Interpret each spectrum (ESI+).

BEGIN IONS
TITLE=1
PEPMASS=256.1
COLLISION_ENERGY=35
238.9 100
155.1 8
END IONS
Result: Tentative composition C9H22NO7+. The call may need more than this one scan. Elutes at 9.8 min.

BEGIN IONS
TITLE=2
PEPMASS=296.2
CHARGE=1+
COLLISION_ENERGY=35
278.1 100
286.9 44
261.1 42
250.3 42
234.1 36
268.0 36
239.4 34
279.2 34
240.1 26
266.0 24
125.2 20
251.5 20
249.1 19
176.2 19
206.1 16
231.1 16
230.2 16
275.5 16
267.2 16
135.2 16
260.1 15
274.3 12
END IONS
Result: Tentative composition C12H26NO7+. The call may need more than this one scan. Elutes at 17.4 min.

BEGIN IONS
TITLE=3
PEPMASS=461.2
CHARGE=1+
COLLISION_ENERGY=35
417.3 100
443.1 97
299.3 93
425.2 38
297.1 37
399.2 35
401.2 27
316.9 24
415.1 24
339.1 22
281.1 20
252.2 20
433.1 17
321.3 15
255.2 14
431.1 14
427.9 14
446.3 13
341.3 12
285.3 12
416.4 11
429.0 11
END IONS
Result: Tentative composition C23H33N4O6+. The call may need more than this one scan. Elutes at 34.8 min.

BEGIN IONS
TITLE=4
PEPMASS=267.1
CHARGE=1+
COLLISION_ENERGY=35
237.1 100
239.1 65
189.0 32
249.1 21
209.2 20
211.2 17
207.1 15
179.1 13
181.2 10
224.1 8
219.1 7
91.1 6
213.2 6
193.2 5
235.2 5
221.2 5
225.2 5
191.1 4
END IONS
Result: Tentative composition C17H15O3+. The call may need more than this one scan. Elutes at 48.8 min.

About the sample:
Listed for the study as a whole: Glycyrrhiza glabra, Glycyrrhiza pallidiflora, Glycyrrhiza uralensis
MS platform: LTQ-FT (Thermo Fisher Scientific)
Run details: isolate: KDRI2022_SE34_GP0001; organism: Glycyrrhiza pallidiflora; tissue: leaf
Study: Comparison of leaf metabolits among Glycyrrhiza species
Repository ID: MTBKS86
